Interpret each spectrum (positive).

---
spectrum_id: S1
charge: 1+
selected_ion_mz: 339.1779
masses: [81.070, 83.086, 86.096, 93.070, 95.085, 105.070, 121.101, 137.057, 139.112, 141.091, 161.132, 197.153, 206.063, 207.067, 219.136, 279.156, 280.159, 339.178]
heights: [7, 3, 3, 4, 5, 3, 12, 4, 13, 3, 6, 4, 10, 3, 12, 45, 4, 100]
ion: ["C6H9+", "C6H11+", null, "C7H9+", "C7H11+", "C8H9+", null, "C6H10NaO2+", "C9H15O+", "C8H13O2+", "C12H17+", "C12H21O2+", null, null, "C12H20NaO2+", "C14H24NaO4+ (C2H4O2 lost)", null, "precursor"]
Result: C16H28NaO6+; most likely C16H28O6 as [M+Na]+. No structure assigned. (p = 0.72). RT = 244 s

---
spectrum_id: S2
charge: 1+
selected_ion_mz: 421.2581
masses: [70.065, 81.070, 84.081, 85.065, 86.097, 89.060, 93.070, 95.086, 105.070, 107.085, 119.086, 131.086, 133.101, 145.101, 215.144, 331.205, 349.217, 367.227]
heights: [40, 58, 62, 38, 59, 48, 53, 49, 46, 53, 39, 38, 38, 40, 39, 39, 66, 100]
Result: Precursor loses 3 H2O to 367.227. Small ions: 145.101 C11H13+, 131.086 C10H11+, 119.086 C9H11+, 107.085 C8H11+, 105.070 C8H9+, 95.086 C7H11+, 93.070 C7H9+, 89.060 C4H9O2+, 86.097 C5H12N+, 84.081 C5H10N+, 81.070 C6H9+, 70.065 C4H8N+. Often a marker: 89.060 (polyethylene glycol unit), 86.097 (leucine or isoleucine immonium), 84.081 (lysine or pipecolate immonium); isomers are possible. Formula: undetermined. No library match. RT = 244 s

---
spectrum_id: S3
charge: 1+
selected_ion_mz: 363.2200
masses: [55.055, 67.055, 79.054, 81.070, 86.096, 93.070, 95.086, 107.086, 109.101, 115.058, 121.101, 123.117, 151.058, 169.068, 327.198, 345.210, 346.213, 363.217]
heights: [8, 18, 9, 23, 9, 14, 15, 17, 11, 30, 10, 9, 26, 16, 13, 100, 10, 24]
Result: Precursor loses H2O to 345.210, 2 H2O to 327.198. Small ions: 123.117 C9H15+, 109.101 C8H13+, 107.086 C8H11+, 95.086 C7H11+, 93.070 C7H9+, 86.096 C5H12N+, 81.070 C6H9+, 79.054 C6H7+, 67.055 C5H7+, 55.055 C4H7+. Tentative formulas, best first: C19H31N4OS+, score 0.44. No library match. RT = 245 s

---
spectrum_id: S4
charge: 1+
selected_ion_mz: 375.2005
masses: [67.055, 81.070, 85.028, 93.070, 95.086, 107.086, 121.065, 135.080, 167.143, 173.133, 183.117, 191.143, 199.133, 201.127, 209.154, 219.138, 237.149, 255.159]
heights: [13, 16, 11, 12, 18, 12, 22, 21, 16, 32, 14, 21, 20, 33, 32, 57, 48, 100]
ion: ["C5H7+", "C6H9+", "C4H5O2+", "C7H9+", "C7H11+", "C8H11+", "C8H9O+", "C9H11O+", "C11H19O+", "C13H17+", "C14H15+", "C13H19O+", "C11H19O3+", "C14H17O+", "C13H21O2+", null, "C14H21O3+", "C14H23O4+"]
Result: C18H31O8+; most likely C18H30O8 as [M+H]+. No structure assigned. (p = 0.80). RT = 245 s

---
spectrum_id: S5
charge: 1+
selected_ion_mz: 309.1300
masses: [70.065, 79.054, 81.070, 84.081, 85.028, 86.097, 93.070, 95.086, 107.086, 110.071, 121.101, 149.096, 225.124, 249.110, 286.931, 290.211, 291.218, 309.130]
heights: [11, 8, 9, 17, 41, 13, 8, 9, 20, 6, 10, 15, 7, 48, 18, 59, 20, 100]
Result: Precursor loses C2H4O2 to 249.110. Small ions: 107.086 C8H11+, 95.086 C7H11+, 93.070 C7H9+, 86.097 C5H12N+, 85.028 C4H5O2+, 84.081 C5H10N+, 81.070 C6H9+, 79.054 C6H7+, 70.065 C4H8N+. Often a marker: 86.097 (leucine or isoleucine immonium), 84.081 (lysine or pipecolate immonium), 70.065 (proline immonium); isomers are possible. Formula: undetermined. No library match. RT = 245 s

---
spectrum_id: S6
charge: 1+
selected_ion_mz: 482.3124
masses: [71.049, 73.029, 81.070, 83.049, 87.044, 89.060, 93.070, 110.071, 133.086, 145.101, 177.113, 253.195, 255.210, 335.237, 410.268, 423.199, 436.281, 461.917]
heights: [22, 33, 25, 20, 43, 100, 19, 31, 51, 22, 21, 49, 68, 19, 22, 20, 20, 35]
ion: ["C4H7O+", "C3H5O2+", "C6H9+", "C5H7O+", "C4H7O2+", null, "C7H9+", null, null, "C11H13+", null, "C19H25+", "C19H27+", "C24H31O+", "C26H36NO3+ (H8O4 lost)", null, "C25H40O6+•", null]
Result: C26H44NO7+; most likely C26H43NO7 as [M+H]+. No structure assigned. Class: Steroids and steroid derivatives. A better scan would help confirm this. (p = 0.86). RT = 246 s

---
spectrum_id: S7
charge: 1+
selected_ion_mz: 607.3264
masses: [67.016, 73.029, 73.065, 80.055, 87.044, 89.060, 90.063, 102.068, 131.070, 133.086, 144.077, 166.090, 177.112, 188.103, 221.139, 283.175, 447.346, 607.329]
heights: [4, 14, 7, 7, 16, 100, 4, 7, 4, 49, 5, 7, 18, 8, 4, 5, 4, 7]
ion: ["C2H4NaO+", "C3H5O2+", "C4H9O+", null, "C4H7O2+", "C4H9O2+", null, null, null, null, null, null, "C8H17O4+", null, "C10H21O5+", "C12H27O7+", null, "precursor"]
Result: C27H52NaO13+; most likely C27H52O13 as [M+Na]+. No structure assigned. Another ion of the same compound would help confirm this. (p = 0.77). RT = 247 s

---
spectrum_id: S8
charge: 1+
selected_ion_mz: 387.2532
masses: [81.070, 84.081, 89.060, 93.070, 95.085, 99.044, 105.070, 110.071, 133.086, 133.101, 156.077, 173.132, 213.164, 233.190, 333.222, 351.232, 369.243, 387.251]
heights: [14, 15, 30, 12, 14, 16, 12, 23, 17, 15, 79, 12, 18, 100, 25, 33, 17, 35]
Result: Precursor loses H2O to 369.243, 2 H2O to 351.232, 3 H2O to 333.222. Small ions: 173.132 C13H17+, 105.070 C8H9+, 95.085 C7H11+, 93.070 C7H9+, 89.060 C4H9O2+, 84.081 C5H10N+, 81.070 C6H9+. Often a marker: 89.060 (polyethylene glycol unit), 84.081 (lysine or pipecolate immonium); isomers are possible. Formula: undetermined. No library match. RT = 249 s

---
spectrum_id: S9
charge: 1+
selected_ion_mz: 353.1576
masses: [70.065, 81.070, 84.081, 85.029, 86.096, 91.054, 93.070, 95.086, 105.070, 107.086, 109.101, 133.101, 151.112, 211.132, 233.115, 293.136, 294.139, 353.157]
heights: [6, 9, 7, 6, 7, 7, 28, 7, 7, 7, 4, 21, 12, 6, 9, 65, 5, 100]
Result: Precursor loses C2H4O2 to 293.136. Small ions: 151.112 C10H15O+, 109.101 C8H13+, 107.086 C8H11+, 105.070 C8H9+, 95.086 C7H11+, 93.070 C7H9+, 91.054 C7H7+, 86.096 C5H12N+, 85.029 C4H5O2+, 84.081 C5H10N+, 81.070 C6H9+, 70.065 C4H8N+. Formula: undetermined. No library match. RT = 249 s

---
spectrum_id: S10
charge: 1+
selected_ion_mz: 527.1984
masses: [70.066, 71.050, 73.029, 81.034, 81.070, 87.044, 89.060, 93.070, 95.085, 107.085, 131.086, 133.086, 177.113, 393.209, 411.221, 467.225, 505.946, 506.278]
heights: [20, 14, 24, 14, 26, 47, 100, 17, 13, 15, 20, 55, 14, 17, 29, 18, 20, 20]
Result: Small ions: 131.086 C10H11+, 107.085 C8H11+, 95.085 C7H11+, 93.070 C7H9+, 89.060 C4H9O2+, 87.044 C4H7O2+, 81.070 C6H9+, 81.034 C5H5O+, 73.029 C3H5O2+, 71.050 C4H7O+, 70.066 C4H8N+. Often a marker: 89.060 (polyethylene glycol unit), 70.066 (proline immonium); isomers are possible. Formula: undetermined. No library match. RT = 250 s

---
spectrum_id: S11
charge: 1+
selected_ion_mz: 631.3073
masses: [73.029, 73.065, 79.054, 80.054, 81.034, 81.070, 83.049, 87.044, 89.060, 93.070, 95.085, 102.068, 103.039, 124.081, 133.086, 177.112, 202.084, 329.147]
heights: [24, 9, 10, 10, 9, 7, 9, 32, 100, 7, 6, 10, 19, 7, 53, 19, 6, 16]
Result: Small ions: 103.039 C4H7O3+, 95.085 C7H11+, 93.070 C7H9+, 89.060 C4H9O2+, 87.044 C4H7O2+, 83.049 C5H7O+, 81.070 C6H9+, 81.034 C5H5O+, 79.054 C6H7+, 73.065 C4H9O+, 73.029 C3H5O2+. Often a marker: 89.060 (polyethylene glycol unit); isomers are possible. Formula: undetermined. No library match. RT = 250 s

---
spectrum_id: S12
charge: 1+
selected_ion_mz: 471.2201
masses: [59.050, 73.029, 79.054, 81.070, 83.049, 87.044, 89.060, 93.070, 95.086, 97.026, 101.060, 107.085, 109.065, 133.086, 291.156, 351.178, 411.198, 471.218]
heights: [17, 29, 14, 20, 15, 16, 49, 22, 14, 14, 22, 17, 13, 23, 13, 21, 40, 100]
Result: Precursor loses C2H4O2 to 411.198, C6H12O6 to 291.156. Small ions: 107.085 C8H11+, 95.086 C7H11+, 93.070 C7H9+, 89.060 C4H9O2+, 87.044 C4H7O2+, 81.070 C6H9+, 79.054 C6H7+, 73.029 C3H5O2+, 59.050 C3H7O+. Often a marker: 89.060 (polyethylene glycol unit); isomers are possible. Formula: undetermined. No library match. RT = 251 s

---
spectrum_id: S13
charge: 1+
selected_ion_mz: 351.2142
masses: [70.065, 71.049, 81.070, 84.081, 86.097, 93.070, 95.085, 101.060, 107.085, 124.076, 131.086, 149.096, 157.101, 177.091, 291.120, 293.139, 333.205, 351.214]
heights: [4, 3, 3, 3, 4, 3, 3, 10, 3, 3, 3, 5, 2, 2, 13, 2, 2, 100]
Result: Precursor loses H2O to 333.205. Small ions: 157.101 C12H13+, 149.096 C10H13O+, 131.086 C10H11+, 107.085 C8H11+, 95.085 C7H11+, 93.070 C7H9+, 86.097 C5H12N+, 84.081 C5H10N+, 81.070 C6H9+, 71.049 C4H7O+, 70.065 C4H8N+. Often a marker: 86.097 (leucine or isoleucine immonium), 84.081 (lysine or pipecolate immonium), 70.065 (proline immonium); isomers are possible. Formula: undetermined. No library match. RT = 251 s

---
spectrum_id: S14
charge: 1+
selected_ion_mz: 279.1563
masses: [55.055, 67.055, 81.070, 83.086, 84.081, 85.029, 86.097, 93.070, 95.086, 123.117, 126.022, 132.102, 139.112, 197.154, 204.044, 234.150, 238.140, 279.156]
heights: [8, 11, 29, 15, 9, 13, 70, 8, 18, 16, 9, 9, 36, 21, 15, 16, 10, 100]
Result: Small ions: 132.102 C6H14NO2+, 123.117 C9H15+, 95.086 C7H11+, 93.070 C7H9+, 86.097 C5H12N+, 85.029 C4H5O2+, 84.081 C5H10N+, 83.086 C6H11+, 81.070 C6H9+, 67.055 C5H7+, 55.055 C4H7+. Often a marker: 86.097 (leucine or isoleucine immonium); isomers are possible. Formula: undetermined. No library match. RT = 251 s

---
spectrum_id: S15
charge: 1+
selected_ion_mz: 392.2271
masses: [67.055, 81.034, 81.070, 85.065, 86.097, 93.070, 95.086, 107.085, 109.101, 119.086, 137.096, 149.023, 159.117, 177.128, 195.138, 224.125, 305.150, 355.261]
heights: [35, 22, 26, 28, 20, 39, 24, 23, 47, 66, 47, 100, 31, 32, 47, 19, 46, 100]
ion: ["C5H7+", "C5H5O+", "C6H9+", "C5H9O+", null, "C7H9+", "C7H11+", "C8H11+", "C8H13+", "C9H11+", "C9H13O+", "C8H5O3+", "C12H15+", "C12H17O+", "C12H19O2+", null, null, null]
Result: C18H34NO8+; most likely C18H30O8 as [M+NH4]+. No structure assigned. Another ion of the same compound would help confirm this. (p = 0.73). RT = 252 s

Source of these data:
Sample origin: Homo sapiens
Instrument: Q Exactive
Study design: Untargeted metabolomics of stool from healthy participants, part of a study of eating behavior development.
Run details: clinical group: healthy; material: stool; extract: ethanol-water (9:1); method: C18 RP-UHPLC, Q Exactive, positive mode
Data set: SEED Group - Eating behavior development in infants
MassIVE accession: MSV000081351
